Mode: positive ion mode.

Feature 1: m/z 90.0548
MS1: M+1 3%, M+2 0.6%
{"msms": {"44.0494": [100, "C2H6N+ (loss of CH2O2)"], "90.0549": [6, "C3H8NO2+ precursor"]}}
Assignment: Tentatively Alanine, CC(N)C(=O)O (C3H7NO2, [M+H]+). Likely class: Carboxylic acids and derivatives. Confidence 0.51. RT 16.3 min. Collision energy 50.
Ranked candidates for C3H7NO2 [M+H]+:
0.51 Alanine, CC(N)C(=O)O
0.13 Sarcosine, CNCC(=O)O
0.36 none of these

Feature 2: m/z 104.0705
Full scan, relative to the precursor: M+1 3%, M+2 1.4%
{"msms": {"56.0494": [100, "C3H6N+ (loss of CH4O2)"], "61.0106": 52, "58.0651": [18, "C3H8N+ (loss of CH2O2)"], "87.0440": [13, "C4H7O2+ (loss of NH3)"], "104.0700": [11, "C4H10NO2+ precursor"], "57.0335": [6, "C3H5O+ (loss of CH5NO)"], "69.0335": [5, "C4H5O+ (loss of H2O + NH3)"], "74.0601": [5, "C3H8NO+ (loss of CH2O)"], "86.0599": [5, "C4H8NO+ (loss of H2O)"], "45.0333": 4, "57.9462": 2}}
Assignment: C4H10NO2+; most likely C4H9NO2 as [M+H]+. No structure assigned. Confidence 0.86. RT 16.3 min. Collision energy 50.
Ranked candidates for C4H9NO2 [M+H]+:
0.11 (3-aminooxetan-3-yl)methanol, NC1(CO)COC1
0.89 none of these

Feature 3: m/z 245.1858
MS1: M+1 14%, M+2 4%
{"msms": {"86.0964": [100, "C5H12N+"], "70.0651": [27, "C4H8N+"], "69.0699": [9, "C5H9+"], "120.0806": 4, "154.0737": 3, "98.0605": 3, "192.8199": 2, "90.1054": 2}}
Assignment: [M+H]+ of C12H24N2O3; a weak lead is H-Leu-Ile-OH, CCC(C)C(NC(=O)C(N)CC(C)C)C(=O)O or something close to it. Likely class: Carboxylic acids and derivatives. Confidence 0.57. RT 16.3 min. Collision energy 50.

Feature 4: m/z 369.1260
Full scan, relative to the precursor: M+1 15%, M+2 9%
{"msms": {"84.0807": [100, "C5H10N+"], "129.1026": [15, "C6H13N2O+"], "276.0857": 7, "65.9271": 7, "82.9331": 6}}
Assignment: C12H25N4O5S2+; most likely C12H24N4O5S2 as [M+H]+. No structure assigned. This scan alone may not settle the call. Confidence 0.77. RT 16.4 min. Collision energy 50.
Ranked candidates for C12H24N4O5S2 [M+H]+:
0.17 NCCCCC(N)C(=O)NC(CSSCC(N)C(=O)O)C(=O)O (in silico)
0.83 none of these

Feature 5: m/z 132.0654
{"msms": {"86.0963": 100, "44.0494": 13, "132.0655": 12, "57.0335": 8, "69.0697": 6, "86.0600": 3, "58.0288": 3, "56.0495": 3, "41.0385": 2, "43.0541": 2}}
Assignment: Ion formula C5H10NO3+; adduct and structure open. Some main peaks are unassigned, so the spectrum may be mixed. The spectrum may be mixed. RT 16.4 min. Collision energy 50.

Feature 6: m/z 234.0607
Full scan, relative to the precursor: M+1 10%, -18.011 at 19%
{"msms": {"84.0806": [100, "C5H10N+"], "70.0650": [20, "C4H8N+"], "100.0393": [18, "C4H6NO2+"], "146.0442": [16, "C5H8NO4+ (loss of C3H4O3)"], "74.0600": [13, "C3H8NO+"]}}
Assignment: C8H12NO7+; most likely C8H11NO7 as [M+H]+. No structure assigned. Likely class: Carboxylic acids and derivatives. This scan alone may not settle the call. Confidence 0.91. RT 16.4 min. Collision energy 50.

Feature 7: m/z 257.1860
{"msms": {"98.0963": [100, "C6H12N+"], "98.0600": [50, "C5H8NO+"], "70.0650": [28, "C4H8N+"], "84.0808": [19, "C5H10N+"], "126.0552": [14, "C6H8NO2+"], "129.1025": [7, "C6H13N2O+"], "223.1445": [5, "C12H19N2O2+ (loss of CH6O)"], "257.1878": [5, "C13H25N2O3+ precursor"], "139.0859": [5, "C7H11N2O+"], "211.1471": 5, "193.9039": 5, "241.9461": 4, "198.0144": 3}}
Assignment: Ion formula probably C13H25N2O3+. Confidence 0.83. The spectrum may be mixed. RT 16.4 min. Collision energy 50.

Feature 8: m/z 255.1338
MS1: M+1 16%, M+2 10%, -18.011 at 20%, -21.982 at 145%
{"msms": {"84.0808": [100, "C5H10N+"], "70.0651": [47, "C4H8N+"], "126.0548": [41, "C6H8NO2+"], "86.0963": [37, "C5H12N+"], "255.1340": [21, "C12H19N2O4+ precursor"], "130.0864": [16, "C6H12NO2+"], "110.0710": 16, "79.9006": 12, "105.0951": 12}}
Assignment: C12H19N2O4+; most likely C12H18N2O4 as [M+H]+. No structure assigned. Likely class: Carboxylic acids and derivatives. Confidence 0.78. RT 16.4 min. Collision energy 50.
Ranked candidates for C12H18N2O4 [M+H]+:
0.08 Pyridosine, Cc1cc(=O)c(O)cn1CCCCC(N)C(=O)O
0.06 Furosine, NC(CCCCNCC(=O)c1ccco1)C(=O)O
0.86 none of these

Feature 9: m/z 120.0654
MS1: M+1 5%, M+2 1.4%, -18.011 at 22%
{"msms": {"103.0542": 100, "74.0599": [78, "C3H8NO+ (loss of CH2O2)"], "56.0494": [70, "C3H6N+ (loss of CH2O2 + H2O)"], "93.0698": 20, "102.0547": [19, "C4H8NO2+ (loss of H2O)"], "91.0541": 11, "57.0336": [5, "C3H5O+ (loss of CH5NO2)"], "84.0443": [5, "C4H6NO+ (loss of 2 H2O)"], "77.0386": 5, "95.0494": 4, "105.0443": 3, "42.0338": 3, "72.0806": 3, "118.0651": 2}}
Assignment: Ion formula C4H10NO3+; adduct and structure open. Likely class: Carboxylic acids and derivatives. Confidence 1.00. RT 16.4 min. Collision energy 50.

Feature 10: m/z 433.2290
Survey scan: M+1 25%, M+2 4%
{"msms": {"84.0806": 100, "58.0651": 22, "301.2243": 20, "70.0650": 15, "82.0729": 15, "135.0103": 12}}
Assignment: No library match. Candidate ion formulas, none certain: C18H33N4O8+ 0.31. Low-mass fragments fit 84.0806 C5H10N+, 70.0650 C4H8N+, 58.0651 C3H8N+. Often a marker: 84.0806 (lysine or pipecolate immonium), 70.0650 (proline immonium); isomers are possible. RT 16.4 min. Collision energy 50.

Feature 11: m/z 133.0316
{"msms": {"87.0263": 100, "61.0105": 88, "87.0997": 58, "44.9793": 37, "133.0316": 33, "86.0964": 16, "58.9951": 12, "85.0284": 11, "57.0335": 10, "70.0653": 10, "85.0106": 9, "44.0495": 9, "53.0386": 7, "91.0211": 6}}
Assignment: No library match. Formula: undetermined. Neutral losses: CH2O2 to 87.0263. Low-mass fragments fit 85.0284 C4H5O2+, 57.0335 C3H5O+, 53.0386 C4H5+. The spectrum may be mixed. RT 16.4 min. Collision energy 50.

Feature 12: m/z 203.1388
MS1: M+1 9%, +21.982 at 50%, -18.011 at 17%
{"msms": {"86.0963": [100, "C5H12N+"], "84.0806": [22, "C5H10N+"], "132.1014": [18, "C6H14NO2+ (loss of C3H5NO)"], "89.9119": 14, "119.9395": 13}}
Assignment: C9H19N2O3+; most likely C9H18N2O3 as [M+H]+. No structure assigned. Likely class: Carboxylic acids and derivatives. Confidence 0.79. RT 16.4 min. Collision energy 50.
Ranked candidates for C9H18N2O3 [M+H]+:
0.29 Ala-Ile, CCC(C)C(NC(=O)C(C)N)C(=O)O
0.05 Ala-Leu, CC(C)CC(NC(=O)C(C)N)C(=O)O
0.66 none of these

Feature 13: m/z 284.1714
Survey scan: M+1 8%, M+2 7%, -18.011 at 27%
{"msms": {"110.0712": [100, "C5H8N3+"], "84.0809": [16, "C5H10N+"], "156.0770": [12, "C6H10N3O2+"], "83.0606": [8, "C4H7N2+"], "249.1327": 4, "129.1028": 4, "70.0648": 4}}
Assignment: [M+H]+ of C12H21N5O3; a weak lead is Histidinyl-Lysine, NCCCCC(NC(=O)C(N)Cc1c[nH]cn1)C(=O)O or something close to it. Likely class: Carboxylic acids and derivatives. Confidence 0.51. RT 16.4 min. Collision energy 50.
Ranked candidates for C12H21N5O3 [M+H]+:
0.33 Histidinyl-Lysine, NCCCCC(NC(=O)C(N)Cc1c[nH]cn1)C(=O)O
0.14 lysylhistidine, NCCCCC(N)C(=O)NC(Cc1cnc[nH]1)C(=O)O
0.53 none of these

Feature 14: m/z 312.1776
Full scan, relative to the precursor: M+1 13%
{"msms": {"110.0712": [100, "C5H8N3+"], "70.0651": [55, "C4H8N+"], "111.0756": 47, "175.1190": [34, "C6H15N4O2+"], "60.0556": 32, "71.0686": 26, "176.1218": 20, "116.0710": [11, "C5H10NO2+"], "93.0443": [10, "C5H5N2+"], "117.0743": 10, "150.0454": 8}}
Assignment: C12H22N7O3+; most likely C12H21N7O3 as [M+H]+. No structure assigned. Likely class: Carboxylic acids and derivatives. Confidence 0.83. RT 16.4 min. Collision energy 50.
Ranked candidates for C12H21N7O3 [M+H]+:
0.30 arginylhistidine, N=C(N)NCCCC(N)C(=O)NC(Cc1cnc[nH]1)C(=O)O
0.07 histidylarginine, NC(N)=NCCCC(NC(=O)C(N)Cc1cnc[nH]1)C(=O)O
0.05 NC(N)=NCCCC(N)C(=O)n1cnc(CC(N)C(=O)O)c1
0.58 none of these

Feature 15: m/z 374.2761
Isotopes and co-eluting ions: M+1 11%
{"msms": {"84.0807": [100, "C5H10N+"], "129.1023": [44, "C6H13N2O+"], "130.0863": [15, "C6H12NO2+"], "147.1129": [11, "C6H15N2O2+"], "72.0808": [10, "C4H10N+"], "183.1494": [5, "C10H19N2O+"], "246.1825": 4, "210.1610": 4, "135.0097": 3, "182.1825": 3, "101.1077": 3, "164.0558": 3}}
Assignment: [M+H]+ of C17H35N5O4; a weak lead is lysylvalyllysine, CC(C)C(NC(=O)C(N)CCCCN)C(=O)NC(CCCCN)C(=O)O or something close to it. Likely class: Polypeptides. Confidence 0.52. RT 16.4 min. Collision energy 50.
Ranked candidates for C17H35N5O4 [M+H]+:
0.52 lysylvalyllysine, CC(C)C(NC(=O)C(N)CCCCN)C(=O)NC(CCCCN)C(=O)O
0.48 none of these

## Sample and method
Species: Escherichia coli
Acquired on: Thermo Orbitrap Exploris 240
Time: 0 h
Material: culture supernatant
Dose: 4x MIC
Strain: clinical isolate
Project: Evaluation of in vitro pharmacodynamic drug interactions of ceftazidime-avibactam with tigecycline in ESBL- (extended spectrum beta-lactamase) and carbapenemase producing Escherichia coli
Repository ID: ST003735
